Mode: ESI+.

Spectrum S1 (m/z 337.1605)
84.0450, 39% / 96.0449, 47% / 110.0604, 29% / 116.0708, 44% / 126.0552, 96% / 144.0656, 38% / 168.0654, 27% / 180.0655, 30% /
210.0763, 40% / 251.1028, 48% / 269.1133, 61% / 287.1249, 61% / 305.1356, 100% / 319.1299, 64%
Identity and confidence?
Losses from the precursor: CH4O to 305.1356. Low-mass fragments fit 144.0656 C6H10NO3+, 126.0552 C6H8NO2+, 116.0708 C5H10NO2+, 110.0604 C6H8NO+, 96.0449 C5H6NO+, 84.0450 C4H6NO+. Often a marker: 84.0450 (glutamate or glutamine fragment); isomers are possible. Formula: undetermined. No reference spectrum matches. It comes off at 0.6 min.

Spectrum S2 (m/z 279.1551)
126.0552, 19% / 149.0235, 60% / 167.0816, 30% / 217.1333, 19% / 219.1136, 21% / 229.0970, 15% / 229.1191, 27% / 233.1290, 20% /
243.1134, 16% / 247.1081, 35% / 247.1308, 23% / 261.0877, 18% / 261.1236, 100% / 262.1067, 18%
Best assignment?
Formula: undetermined. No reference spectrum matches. It comes off at 0.6 min.

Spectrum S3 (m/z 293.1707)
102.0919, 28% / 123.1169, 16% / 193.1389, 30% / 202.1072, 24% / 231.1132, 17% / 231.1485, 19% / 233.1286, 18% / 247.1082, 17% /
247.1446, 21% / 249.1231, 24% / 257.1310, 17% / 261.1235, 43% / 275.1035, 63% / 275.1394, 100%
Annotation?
Losses from the precursor: C3H9NO2 to 202.1072. Low-mass fragments fit 123.1169 C9H15+, 102.0919 C5H12NO+. Formula: undetermined. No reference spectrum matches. It comes off at 0.6 min.

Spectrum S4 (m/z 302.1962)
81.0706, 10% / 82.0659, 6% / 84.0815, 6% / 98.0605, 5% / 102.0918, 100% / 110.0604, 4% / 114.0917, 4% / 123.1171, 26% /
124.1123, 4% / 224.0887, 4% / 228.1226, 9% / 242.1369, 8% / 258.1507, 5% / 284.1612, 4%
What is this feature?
Candidate ion formulas, none certain: C15H28NO5+ 0.71. The first would be C15H27NO5 as [M+H]+. Under C15H28NO5+: main product ions: 228.1226 C11H18NO4+, 124.1123 C8H14N+, 123.1171 C9H15+, 114.0917 C6H12NO+, 110.0604 C6H8NO+, 102.0918 C5H12NO+, 98.0605 C5H8NO+, 84.0815 C5H10N+, 82.0659 C5H8N+, 81.0706 C6H9+. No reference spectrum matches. It comes off at 0.6 min.

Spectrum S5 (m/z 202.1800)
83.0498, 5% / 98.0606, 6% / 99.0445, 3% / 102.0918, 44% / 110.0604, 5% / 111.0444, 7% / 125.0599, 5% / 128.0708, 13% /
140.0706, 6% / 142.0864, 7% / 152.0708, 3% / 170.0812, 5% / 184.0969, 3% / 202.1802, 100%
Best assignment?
[M+H]+ of C11H23NO2; a weak lead is 4-Hydroxy-1-(2-hydroxyethyl)-2,2,6,6-tetramethylpiperidine, CC1(C)CC(O)CC(C)(C)N1CCO or something close to it. It comes off at 0.9 min.
Possible structures for C11H23NO2 [M+H]+ (probability): 0.28 4-Hydroxy-1-(2-hydroxyethyl)-2,2,6,6-tetramethylpiperidine, CC1(C)CC(O)CC(C)(C)N1CCO; 0.72 none of these
Peaks: 202.1802 = C11H24NO2+ (precursor); 102.0918 = C5H12NO+; 99.0445 = C5H7O2+; 98.0606 = C5H8NO+; 83.0498 = C5H7O+

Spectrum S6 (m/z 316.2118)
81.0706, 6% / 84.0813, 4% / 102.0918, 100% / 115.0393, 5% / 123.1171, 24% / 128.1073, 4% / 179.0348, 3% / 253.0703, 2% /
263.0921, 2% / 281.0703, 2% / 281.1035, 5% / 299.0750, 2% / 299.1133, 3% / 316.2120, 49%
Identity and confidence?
C16H30NO5+; most likely C16H29NO5 as [M+H]+. No structure assigned. It comes off at 1.5 min.
Peaks: 316.2120 = C16H30NO5+ (precursor); 123.1171 = C9H15+; 115.0393 = C5H7O3+; 102.0918 = C5H12NO+; 84.0813 = C5H10N+; 81.0706 = C6H9+

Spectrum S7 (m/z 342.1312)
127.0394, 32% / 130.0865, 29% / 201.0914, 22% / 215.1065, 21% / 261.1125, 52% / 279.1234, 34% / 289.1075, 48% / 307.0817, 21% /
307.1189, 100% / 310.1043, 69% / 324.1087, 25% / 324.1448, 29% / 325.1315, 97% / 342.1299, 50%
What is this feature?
Likely metal adduct ion. It comes off at 3.5 min.

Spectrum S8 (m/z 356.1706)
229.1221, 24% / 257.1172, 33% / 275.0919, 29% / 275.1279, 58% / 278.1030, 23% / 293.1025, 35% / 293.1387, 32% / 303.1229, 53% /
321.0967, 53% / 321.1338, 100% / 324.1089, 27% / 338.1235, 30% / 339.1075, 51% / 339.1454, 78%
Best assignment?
Losses from the precursor: NH3 to 339.1454, H2O + NH3 to 321.1338. Candidate ion formulas, none certain: C17H26NO7+ 0.90. Under C17H26NO7+: peaks explained: 339.1454 C17H23O7+, 321.1338 C17H21O6+, 303.1229 C17H19O5+, 293.1387 C16H21O5+, 293.1025 C15H17O6+, 278.1030 C14H16NO5+, 275.1279 C16H19O4+, 275.0919 C15H15O5+, 257.1172 C16H17O3+, 229.1221 C15H17O2+. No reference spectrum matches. It comes off at 4.1 min.

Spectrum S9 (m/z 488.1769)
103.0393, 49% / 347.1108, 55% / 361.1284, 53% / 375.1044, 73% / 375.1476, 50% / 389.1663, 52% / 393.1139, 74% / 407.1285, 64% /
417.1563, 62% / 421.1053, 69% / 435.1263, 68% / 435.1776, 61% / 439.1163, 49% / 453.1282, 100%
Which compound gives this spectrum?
C21H30NO12+; most likely C21H26O12 as [M+NH4]+. No structure assigned. It comes off at 4.6 min.

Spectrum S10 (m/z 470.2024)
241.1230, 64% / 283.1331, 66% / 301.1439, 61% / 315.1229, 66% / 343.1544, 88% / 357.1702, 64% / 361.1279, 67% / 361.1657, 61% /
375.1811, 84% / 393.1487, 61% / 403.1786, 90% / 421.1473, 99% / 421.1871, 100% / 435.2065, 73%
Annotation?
C22H32NO10+; most likely C22H28O10 as [M+NH4]+. No structure assigned. It comes off at 8.3 min.
Peaks: 375.1811 = C21H27O6+ loss of CH5NO4; 361.1657 = C20H25O6+; 361.1279 = C19H21O7+; 357.1702 = C21H25O5+; 343.1544 = C20H23O5+; 301.1439 = C18H21O4+; 241.1230 = C16H17O2+

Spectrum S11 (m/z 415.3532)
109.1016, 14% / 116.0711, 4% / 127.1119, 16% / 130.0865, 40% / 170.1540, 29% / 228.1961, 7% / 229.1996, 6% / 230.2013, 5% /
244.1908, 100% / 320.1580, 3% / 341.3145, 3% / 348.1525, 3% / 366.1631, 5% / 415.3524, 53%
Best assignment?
Best ion formula, uncertain: C23H47N2O4+. It comes off at 8.3 min.
Peaks: 415.3524 = C23H47N2O4+ (precursor); 244.1908 = C13H26NO3+; 228.1961 = C13H26NO2+; 170.1540 = C10H20NO+; 130.0865 = C6H12NO2+; 127.1119 = C8H15O+; 109.1016 = C8H13+

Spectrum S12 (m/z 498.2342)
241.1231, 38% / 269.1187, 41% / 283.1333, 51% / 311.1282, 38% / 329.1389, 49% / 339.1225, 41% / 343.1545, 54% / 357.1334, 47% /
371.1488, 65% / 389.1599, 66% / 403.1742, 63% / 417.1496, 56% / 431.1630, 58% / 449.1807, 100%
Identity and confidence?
Best ion formula, uncertain: C24H36NO10+. It comes off at 8.8 min.
Peaks: 449.1807 = C23H29O9+ loss of CH7NO; 389.1599 = C21H25O7+; 371.1488 = C21H23O6+; 269.1187 = C17H17O3+; 241.1231 = C16H17O2+

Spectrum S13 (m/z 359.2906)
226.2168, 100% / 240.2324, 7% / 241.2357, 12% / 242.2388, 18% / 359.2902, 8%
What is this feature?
Candidate ion formulas, none certain: C19H39N2O4+ 0.50. The first would be C19H38N2O4 as [M+H]+. Under C19H39N2O4+: assigned ions: 240.2324 C15H30NO+, 226.2168 C14H28NO+. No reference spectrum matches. It comes off at 9.0 min.

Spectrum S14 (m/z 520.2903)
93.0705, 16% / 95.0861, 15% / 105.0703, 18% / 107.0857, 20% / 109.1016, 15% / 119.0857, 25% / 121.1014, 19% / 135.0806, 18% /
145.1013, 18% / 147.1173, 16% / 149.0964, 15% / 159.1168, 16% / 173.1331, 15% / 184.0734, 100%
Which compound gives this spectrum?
Candidate ion formulas, none certain: C28H42NO8+ 0.81. Under C28H42NO8+: assigned ions: 173.1331 C13H17+, 159.1168 C12H15+, 149.0964 C10H13O+, 147.1173 C11H15+, 145.1013 C11H13+, 135.0806 C9H11O+, 121.1014 C9H13+, 119.0857 C9H11+, 109.1016 C8H13+, 107.0857 C8H11+, 105.0703 C8H9+, 95.0861 C7H11+, 93.0705 C7H9+. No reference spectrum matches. It comes off at 9.9 min.

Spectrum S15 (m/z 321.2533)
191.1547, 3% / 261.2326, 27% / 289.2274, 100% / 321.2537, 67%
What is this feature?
C19H33N2O2+; most likely C19H32N2O2 as [M+H]+. No structure assigned. It comes off at 9.9 min.
Peaks: 321.2537 = C19H33N2O2+ (precursor); 289.2274 = C18H29N2O+ loss of CH4O; 261.2326 = C17H29N2+ loss of C2H4O2

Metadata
Source given for the study: environmental samples
Mass spectrometer: Q Exactive
Preparation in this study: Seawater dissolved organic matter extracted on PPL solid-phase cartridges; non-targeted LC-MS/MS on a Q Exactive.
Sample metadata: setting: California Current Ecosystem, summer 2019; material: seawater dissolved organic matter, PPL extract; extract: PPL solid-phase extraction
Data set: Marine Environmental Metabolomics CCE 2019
